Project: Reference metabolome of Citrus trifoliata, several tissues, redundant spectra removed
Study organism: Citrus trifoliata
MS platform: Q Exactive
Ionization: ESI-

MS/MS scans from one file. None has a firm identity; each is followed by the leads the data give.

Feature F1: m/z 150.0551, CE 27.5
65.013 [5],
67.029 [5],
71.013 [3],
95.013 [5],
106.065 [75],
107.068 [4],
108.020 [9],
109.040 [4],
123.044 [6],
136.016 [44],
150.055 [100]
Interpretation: Neutral losses: CO2 to 106.065. Fragments with one fitting formula: 108.020 C4H2N3O-. No formula scored well. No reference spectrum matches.

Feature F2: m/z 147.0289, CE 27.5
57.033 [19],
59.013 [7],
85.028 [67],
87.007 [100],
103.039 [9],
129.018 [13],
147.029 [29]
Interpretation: Neutral losses: H2O to 129.018, C2H4O2 to 87.007. No formula scored well. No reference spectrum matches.

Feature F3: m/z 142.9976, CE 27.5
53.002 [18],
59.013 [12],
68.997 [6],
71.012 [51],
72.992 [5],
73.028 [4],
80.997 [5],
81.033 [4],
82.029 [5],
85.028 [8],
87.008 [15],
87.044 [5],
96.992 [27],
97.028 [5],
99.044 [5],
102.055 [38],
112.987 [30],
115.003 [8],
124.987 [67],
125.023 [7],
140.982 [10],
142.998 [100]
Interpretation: Neutral losses: H2O to 124.987, CO to 115.003, CH2O to 112.987, CH2O2 to 96.992. No formula scored well. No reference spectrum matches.

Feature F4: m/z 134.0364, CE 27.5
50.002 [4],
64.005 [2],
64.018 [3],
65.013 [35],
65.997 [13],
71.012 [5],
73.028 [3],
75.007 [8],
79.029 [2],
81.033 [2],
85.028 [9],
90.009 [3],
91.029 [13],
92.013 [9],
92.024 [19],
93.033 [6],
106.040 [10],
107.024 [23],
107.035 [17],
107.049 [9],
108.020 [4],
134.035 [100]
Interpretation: Fragments with one fitting formula: 108.020 C4H2N3O-. No formula scored well. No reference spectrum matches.

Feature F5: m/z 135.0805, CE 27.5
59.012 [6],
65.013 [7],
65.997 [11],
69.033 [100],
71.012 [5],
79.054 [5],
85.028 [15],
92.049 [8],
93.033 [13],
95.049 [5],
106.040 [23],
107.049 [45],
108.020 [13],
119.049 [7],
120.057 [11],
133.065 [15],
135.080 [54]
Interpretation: Neutral losses: C2H4 to 107.049, C3H6 to 93.033. Fragments with one fitting formula: 120.057 C6H6N3-. No formula scored well. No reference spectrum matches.

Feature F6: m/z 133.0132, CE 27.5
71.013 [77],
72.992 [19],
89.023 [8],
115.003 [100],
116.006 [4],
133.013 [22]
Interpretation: Neutral losses: H2O to 115.003, C2H4O2 to 72.992. No formula scored well. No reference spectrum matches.

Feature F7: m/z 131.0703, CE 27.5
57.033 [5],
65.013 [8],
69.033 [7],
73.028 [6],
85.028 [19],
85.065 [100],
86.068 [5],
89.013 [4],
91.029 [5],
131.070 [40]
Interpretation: Neutral losses: CH2O2 to 85.065, C2H6O to 85.028. No formula scored well. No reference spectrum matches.

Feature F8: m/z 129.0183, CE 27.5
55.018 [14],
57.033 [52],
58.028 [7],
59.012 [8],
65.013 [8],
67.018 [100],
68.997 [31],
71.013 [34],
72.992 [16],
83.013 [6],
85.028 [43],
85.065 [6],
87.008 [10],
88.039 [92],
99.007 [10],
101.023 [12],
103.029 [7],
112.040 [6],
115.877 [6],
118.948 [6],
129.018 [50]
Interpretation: Neutral losses: CO to 101.023, CO2 to 85.028, C2H4O2 to 68.997, C2H2O3 to 55.018. No formula scored well. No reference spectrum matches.

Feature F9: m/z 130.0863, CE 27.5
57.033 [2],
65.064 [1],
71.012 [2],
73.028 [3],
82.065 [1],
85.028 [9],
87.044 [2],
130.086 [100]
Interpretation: Neutral losses: C2H7N to 85.028, C3H9N to 71.012. No formula scored well. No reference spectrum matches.

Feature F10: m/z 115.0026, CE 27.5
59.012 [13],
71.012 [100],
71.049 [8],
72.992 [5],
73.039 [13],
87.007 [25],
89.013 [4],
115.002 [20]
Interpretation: Neutral losses: CO to 87.007, CO2 to 71.012. No formula scored well. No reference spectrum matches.

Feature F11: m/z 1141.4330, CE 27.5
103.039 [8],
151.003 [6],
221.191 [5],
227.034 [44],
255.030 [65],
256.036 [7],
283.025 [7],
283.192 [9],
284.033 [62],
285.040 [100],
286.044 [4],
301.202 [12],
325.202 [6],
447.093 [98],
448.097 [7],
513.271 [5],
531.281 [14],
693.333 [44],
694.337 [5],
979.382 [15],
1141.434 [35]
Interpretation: Tentative composition C53H73O27-. (p = 0.58).
Assigned peaks: 1141.434: C53H73O27- precursor; 979.382: C47H63O22-; 693.333: C32H53O16-; 513.271: C26H41O10-; 447.093: C21H19O11-; 325.202: C18H29O5-; 301.202: C16H29O5-; 285.040: C15H9O6-; 284.033: C15H8O6-•; 283.192: C16H27O4-; 227.034: C13H7O4-; 221.191: C15H25O-

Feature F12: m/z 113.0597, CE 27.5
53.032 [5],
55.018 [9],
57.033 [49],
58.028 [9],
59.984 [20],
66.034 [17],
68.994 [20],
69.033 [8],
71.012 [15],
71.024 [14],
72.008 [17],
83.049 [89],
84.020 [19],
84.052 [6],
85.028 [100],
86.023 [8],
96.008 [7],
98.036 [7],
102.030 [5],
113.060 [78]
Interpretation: Neutral losses: C2H4 to 85.028, CH2O to 83.049, C3H6 to 71.012. Fragments with one fitting formula: 98.036 C3H4N3O-. No formula scored well. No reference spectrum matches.

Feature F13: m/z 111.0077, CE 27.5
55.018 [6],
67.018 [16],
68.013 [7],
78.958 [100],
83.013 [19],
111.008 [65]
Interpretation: Neutral losses: CO to 83.013, CO2 to 67.018. No formula scored well. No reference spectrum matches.

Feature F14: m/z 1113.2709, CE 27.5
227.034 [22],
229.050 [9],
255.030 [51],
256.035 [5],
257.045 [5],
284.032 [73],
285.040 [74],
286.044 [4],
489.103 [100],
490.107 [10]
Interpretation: Tentative composition C45H58ClO30-. (p = 0.51).
Assigned peaks: 285.040: C15H9O6-; 284.032: C15H8O6-•; 257.045: C14H9O5-; 229.050: C13H9O4-; 227.034: C13H7O4-

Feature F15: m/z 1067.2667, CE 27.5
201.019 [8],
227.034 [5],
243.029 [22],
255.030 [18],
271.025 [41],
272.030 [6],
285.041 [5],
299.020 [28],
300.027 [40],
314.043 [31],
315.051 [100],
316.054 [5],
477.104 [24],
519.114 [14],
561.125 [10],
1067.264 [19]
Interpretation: Tentative composition C50H51O26-. (p = 0.85).
Assigned peaks: 1067.264: C50H51O26- precursor; 519.114: C24H23O13-; 477.104: C22H21O12-; 315.051: C16H11O7-; 314.043: C16H10O7-•; 300.027: C15H8O7-•; 285.041: C15H9O6-; 243.029: C13H7O5-; 227.034: C13H7O4-

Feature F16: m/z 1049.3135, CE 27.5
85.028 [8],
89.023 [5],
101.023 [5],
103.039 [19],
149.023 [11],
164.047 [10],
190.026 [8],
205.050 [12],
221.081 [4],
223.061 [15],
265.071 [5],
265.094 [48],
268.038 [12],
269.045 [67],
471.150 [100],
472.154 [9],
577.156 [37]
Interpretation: Tentative composition C48H57O26-. (p = 0.83).
Assigned peaks: 577.156: C27H29O14-; 471.150: C21H27O12-; 269.045: C15H9O5-; 268.038: C15H8O5-•; 265.094: C10H17O8-; 265.071: C13H13O6-; 223.061: C11H11O5-; 221.081: C12H13O4-; 205.050: C11H9O4-

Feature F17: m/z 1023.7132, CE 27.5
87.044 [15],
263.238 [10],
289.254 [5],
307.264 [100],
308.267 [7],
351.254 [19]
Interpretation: Tentative composition C61H99O12-. (p = 0.51).
Assigned peaks: 351.254: C21H35O4-; 307.264: C20H35O2-; 289.254: C20H33O-; 263.238: C18H31O-

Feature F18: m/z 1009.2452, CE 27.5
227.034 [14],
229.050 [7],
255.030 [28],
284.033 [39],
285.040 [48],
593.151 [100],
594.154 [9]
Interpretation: Ion C44H49O27-, likely [M+CH3COO]- of C42H46O25; structure open. Class: Flavonoids. (p = 0.71).
Assigned peaks: 593.151: C27H29O15-; 285.040: C15H9O6-; 284.033: C15H8O6-•; 229.050: C13H9O4-; 227.034: C13H7O4-
